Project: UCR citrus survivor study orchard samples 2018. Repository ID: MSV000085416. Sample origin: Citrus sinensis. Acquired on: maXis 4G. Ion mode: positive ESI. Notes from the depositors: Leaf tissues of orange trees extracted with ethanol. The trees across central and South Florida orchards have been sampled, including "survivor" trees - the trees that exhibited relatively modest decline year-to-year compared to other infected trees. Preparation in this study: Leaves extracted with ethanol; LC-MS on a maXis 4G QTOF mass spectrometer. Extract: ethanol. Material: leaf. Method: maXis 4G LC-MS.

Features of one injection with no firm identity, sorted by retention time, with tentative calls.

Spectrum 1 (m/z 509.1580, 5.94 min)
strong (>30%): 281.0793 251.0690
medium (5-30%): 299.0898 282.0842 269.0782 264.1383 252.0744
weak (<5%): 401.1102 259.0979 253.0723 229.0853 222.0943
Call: Ion C29H26NaO7+, likely [M+Na]+ of C29H26O7; structure open. A better scan would help confirm this. (p = 0.83).
Peak formulas, by exact mass: m/z 299.0898 C15H16NaO5+; m/z 281.0793 C15H14NaO4+; m/z 269.0782 C14H14NaO4+

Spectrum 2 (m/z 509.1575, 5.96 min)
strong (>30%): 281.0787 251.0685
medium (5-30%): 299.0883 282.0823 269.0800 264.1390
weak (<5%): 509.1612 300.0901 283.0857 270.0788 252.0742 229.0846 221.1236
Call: Ion C29H26NaO7+, likely [M+Na]+ of C29H26O7; structure open. A better scan would help confirm this. (p = 0.86).
Peak formulas, by exact mass: m/z 509.1612 C29H26NaO7+ (precursor); m/z 299.0883 C15H16NaO5+; m/z 281.0787 C15H14NaO4+; m/z 269.0800 C16H13O4+; m/z 251.0685 C14H12NaO3+; m/z 229.0846 C12H14NaO3+

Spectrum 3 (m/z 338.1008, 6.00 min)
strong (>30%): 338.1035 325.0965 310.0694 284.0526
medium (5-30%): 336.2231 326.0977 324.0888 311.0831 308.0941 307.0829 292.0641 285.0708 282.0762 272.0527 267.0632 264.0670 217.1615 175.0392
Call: Best ion formula, uncertain: C17H17NNaO5+. This ion alone may not settle the call. (p = 0.67).
Peak formulas, by exact mass: m/z 338.1035 C17H17NNaO5+ (precursor); m/z 310.0694 C15H13NNaO5+ loss of C2H4; m/z 307.0829 C16H14NNaO4+•; m/z 284.0526 C13H11NNaO5+ loss of C4H6; m/z 282.0762 C16H12NO4+ loss of CH5NaO; m/z 272.0527 C12H11NNaO5+ loss of C5H6; m/z 267.0632 C14H12NaO4+ loss of C3H5NO; m/z 175.0392 C10H7O3+
